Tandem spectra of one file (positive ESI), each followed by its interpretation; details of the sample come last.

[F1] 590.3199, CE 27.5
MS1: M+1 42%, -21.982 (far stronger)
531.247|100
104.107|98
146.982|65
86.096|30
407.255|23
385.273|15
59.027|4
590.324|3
Tentatively the lipid LPC 22:6 (C30H50NO7P, [M+Na]+). tR 5.3 min.
Assigned peaks: 590.324 precursor; 531.247 C27H41NaO7P+ (loss of C3H9N); 146.982 C2H5NaO4P+; 104.107 C5H14NO+; 86.096 C5H12N+

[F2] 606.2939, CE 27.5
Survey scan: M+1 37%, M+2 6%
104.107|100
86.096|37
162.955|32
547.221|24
Tentatively the lipid LPC 22:6 (C30H50NO7P, [M+K]+). This ion alone may not settle the call. tR 5.3 min.
Assigned peaks: 547.221 C27H41KO7P+ (loss of C3H9N); 162.955 C2H5KO4P+; 104.107 C5H14NO+; 86.096 C5H12N+

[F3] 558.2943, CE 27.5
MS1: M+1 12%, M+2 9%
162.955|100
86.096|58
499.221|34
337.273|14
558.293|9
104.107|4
Ion C26H50KNO7P+, likely [M+K]+ of C26H50NO7P; structure open. tR 5.3 min.
Assigned peaks: 558.293 precursor; 499.221 C23H41KO7P+ (loss of C3H9N); 337.273 C21H37O3+; 162.955 C2H5KO4P+; 104.107 C5H14NO+; 86.096 C5H12N+

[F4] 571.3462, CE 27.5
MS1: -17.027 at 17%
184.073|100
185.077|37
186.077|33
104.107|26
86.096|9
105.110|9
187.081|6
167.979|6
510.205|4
Low-mass fragments fit 104.107 C5H14NO+, 86.096 C5H12N+. Possible markers: 104.107 (choline). No confident formula. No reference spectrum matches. tR 5.3 min.

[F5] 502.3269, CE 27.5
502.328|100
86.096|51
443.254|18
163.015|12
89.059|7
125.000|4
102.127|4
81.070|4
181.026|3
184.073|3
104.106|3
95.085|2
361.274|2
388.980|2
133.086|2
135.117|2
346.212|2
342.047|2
Tentative composition C26H49NO6P+. Likely class: Glycerophospholipids. tR 5.3 min.
Assigned peaks: 502.328 precursor; 443.254 C23H40O6P+ (loss of C3H9N); 361.274 C23H37O3+ (loss of C3H12NO3P); 181.026 C5H10O5P+; 163.015 C5H8O4P+; 125.000 C2H6O4P+; 104.106 C5H14NO+; 102.127 C6H16N+; 95.085 C7H11+; 86.096 C5H12N+; 81.070 C6H9+

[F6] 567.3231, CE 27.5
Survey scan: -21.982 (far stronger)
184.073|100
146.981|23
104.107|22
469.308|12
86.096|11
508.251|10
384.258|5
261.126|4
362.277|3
Composition C28H50NNaO7P+; not identified further. Likely class: Glycerophospholipids. The selected precursor is its M+1 isotope peak. tR 5.4 min.

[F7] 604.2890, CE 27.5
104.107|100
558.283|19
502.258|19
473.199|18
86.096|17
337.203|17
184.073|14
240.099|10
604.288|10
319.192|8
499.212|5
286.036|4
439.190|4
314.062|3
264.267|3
Neutral losses: CH2O2 to 558.283. Low-mass fragments fit 104.107 C5H14NO+, 86.096 C5H12N+. Possible markers: 104.107 (choline). No confident formula. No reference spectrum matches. tR 5.4 min.

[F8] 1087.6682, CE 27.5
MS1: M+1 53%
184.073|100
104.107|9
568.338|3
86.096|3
Tentative composition C56H101N2O14P2+. tR 5.4 min.
Assigned peaks: 104.107 C5H14NO+

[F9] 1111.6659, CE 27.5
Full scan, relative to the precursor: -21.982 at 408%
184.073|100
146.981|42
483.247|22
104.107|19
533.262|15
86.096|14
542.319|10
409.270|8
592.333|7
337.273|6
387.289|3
Low-mass fragments fit 104.107 C5H14NO+, 86.096 C5H12N+. Possible markers: 104.107 (choline). No confident formula. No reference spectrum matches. tR 5.4 min.

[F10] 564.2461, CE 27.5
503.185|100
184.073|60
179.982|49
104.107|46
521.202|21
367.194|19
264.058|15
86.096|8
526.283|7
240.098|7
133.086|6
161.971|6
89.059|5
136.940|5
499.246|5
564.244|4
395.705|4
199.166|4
Low-mass fragments fit 133.086 C6H13O3+, 104.107 C5H14NO+, 89.059 C4H9O2+, 86.096 C5H12N+. Possible markers: 104.107 (choline). Tentative formulas, best first: C27H44KNO7P+ 0.08. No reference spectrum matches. tR 5.4 min.

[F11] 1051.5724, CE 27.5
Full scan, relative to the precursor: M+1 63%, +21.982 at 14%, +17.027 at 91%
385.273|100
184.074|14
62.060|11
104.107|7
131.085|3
Tentative composition C54H89N2O14P2+. Likely class: Glycerophospholipids. tR 5.4 min.
Assigned peaks: 104.107 C5H14NO+; 62.060 C2H8NO+

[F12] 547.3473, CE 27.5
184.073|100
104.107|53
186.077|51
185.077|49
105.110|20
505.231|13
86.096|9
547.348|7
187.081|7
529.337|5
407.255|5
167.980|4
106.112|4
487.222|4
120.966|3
Low-mass fragments fit 104.107 C5H14NO+, 86.096 C5H12N+. Possible markers: 104.107 (choline). No confident formula. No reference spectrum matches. tR 5.4 min.

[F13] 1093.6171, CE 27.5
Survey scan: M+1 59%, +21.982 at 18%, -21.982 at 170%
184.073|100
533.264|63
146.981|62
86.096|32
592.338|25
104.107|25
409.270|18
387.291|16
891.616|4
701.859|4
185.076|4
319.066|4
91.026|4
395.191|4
Low-mass fragments fit 104.107 C5H14NO+, 86.096 C5H12N+. Possible markers: 104.107 (choline). No confident formula. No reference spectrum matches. tR 5.5 min.

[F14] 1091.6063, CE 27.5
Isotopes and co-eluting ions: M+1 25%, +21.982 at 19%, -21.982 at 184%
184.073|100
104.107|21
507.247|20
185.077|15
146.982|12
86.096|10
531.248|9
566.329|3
Low-mass fragments fit 104.107 C5H14NO+, 86.096 C5H12N+. Possible markers: 104.107 (choline). No confident formula. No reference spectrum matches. tR 5.5 min.

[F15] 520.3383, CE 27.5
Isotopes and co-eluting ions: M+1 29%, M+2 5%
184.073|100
Likely the lipid LPC 18:2 (C26H50NO7P, [M+H]+). tR 5.5 min.

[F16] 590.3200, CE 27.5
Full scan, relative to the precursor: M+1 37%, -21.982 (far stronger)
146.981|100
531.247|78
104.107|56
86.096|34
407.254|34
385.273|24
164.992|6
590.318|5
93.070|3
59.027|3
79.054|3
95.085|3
Tentatively the lipid LPC 22:6 (C30H50NO7P, [M+Na]+). tR 5.5 min.
Assigned peaks: 590.318 precursor; 531.247 C27H41NaO7P+ (loss of C3H9N); 164.992 C2H7NaO5P+; 146.981 C2H5NaO4P+; 104.107 C5H14NO+; 86.096 C5H12N+

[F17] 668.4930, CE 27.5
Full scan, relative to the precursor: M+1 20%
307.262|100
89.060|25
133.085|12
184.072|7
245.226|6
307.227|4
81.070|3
Ion C34H70NO11+, likely [M+NH4]+ of C34H66O11; structure open. tR 5.5 min.
Possible structures for C34H66O11 [M+NH4]+ (probability): CCCCCCC(O)CC=CCCCCCCCC(=O)OCCOCCOCCOCCOCCOCCOCCOCCO (in silico) (0.12); other (0.88)
Assigned peaks: 307.262 C20H35O2+; 245.226 C18H29+; 133.085 C6H13O3+; 89.060 C4H9O2+

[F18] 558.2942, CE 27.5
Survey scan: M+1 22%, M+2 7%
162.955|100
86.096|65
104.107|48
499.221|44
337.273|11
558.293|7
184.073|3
Likely the lipid LPC 18:2 (C26H50NO7P, [M+K]+). tR 5.5 min.
Assigned peaks: 558.293 precursor; 499.221 C23H41KO7P+ (loss of C3H9N); 337.273 C21H37O3+; 162.955 C2H5KO4P+; 104.107 C5H14NO+; 86.096 C5H12N+

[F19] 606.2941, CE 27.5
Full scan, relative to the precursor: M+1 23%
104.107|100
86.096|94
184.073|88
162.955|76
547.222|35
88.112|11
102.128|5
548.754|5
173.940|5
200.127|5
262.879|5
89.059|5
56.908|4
Likely the lipid LPC 22:6 (C30H50NO7P, [M+K]+). This ion alone may not settle the call. tR 5.5 min.
Assigned peaks: 547.222 C27H41KO7P+ (loss of C3H9N); 200.127 C10H18NO3+; 162.955 C2H5KO4P+; 104.107 C5H14NO+; 102.128 C6H16N+; 88.112 C5H14N+; 86.096 C5H12N+

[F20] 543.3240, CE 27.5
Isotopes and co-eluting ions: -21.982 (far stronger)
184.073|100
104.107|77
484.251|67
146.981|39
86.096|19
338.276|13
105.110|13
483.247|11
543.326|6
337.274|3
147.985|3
Composition C26H50NNaO7P+; not identified further. Likely class: Glycerophospholipids. The selected precursor is its M+1 isotope peak. tR 5.5 min.

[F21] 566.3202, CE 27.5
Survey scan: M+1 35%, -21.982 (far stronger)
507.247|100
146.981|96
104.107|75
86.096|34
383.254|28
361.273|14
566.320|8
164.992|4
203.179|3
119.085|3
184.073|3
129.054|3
Ion C28H50NNaO7P+, likely [M+Na]+ of C28H50NO7P; structure open. Likely class: Glycerophospholipids. tR 5.5 min.
Assigned peaks: 566.320 precursor; 507.247 C25H41NaO7P+ (loss of C3H9N); 361.273 C23H37O3+; 146.981 C2H5NaO4P+; 104.107 C5H14NO+; 86.096 C5H12N+

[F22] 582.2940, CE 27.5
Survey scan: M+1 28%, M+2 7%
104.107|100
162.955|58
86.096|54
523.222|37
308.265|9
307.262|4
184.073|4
Ion C28H50KNO7P+, likely [M+K]+ of C28H50NO7P; structure open. tR 5.5 min.
Assigned peaks: 523.222 C25H41KO7P+ (loss of C3H9N); 307.262 C20H35O2+; 162.955 C2H5KO4P+; 104.107 C5H14NO+; 86.096 C5H12N+

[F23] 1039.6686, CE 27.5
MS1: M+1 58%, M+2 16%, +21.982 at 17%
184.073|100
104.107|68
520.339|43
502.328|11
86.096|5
Tentative composition C52H101N2O14P2+. Likely class: Glycerophospholipids. tR 5.5 min.
Assigned peaks: 502.328 C26H49NO6P+; 104.107 C5H14NO+; 86.096 C5H12N+

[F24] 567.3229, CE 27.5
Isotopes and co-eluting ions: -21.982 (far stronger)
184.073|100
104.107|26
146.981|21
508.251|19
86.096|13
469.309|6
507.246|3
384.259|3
Tentative composition C28H50NNaO7P+. The selected precursor is its M+1 isotope peak. tR 5.5 min.

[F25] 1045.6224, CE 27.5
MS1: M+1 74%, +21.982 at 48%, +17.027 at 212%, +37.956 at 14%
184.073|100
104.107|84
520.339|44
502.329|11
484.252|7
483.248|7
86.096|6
Low-mass fragments fit 104.107 C5H14NO+, 86.096 C5H12N+. Possible markers: 104.107 (choline). No confident formula. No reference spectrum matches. tR 5.6 min.

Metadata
MS platform: Thermo Q Exactive Orbitrap
Study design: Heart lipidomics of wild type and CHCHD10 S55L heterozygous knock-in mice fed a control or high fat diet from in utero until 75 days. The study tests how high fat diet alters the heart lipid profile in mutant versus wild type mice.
Run details: method: positive mode; run type: pooled QC; genotype: WT; material: Heart; treatment: High Fat Diet
Dataset: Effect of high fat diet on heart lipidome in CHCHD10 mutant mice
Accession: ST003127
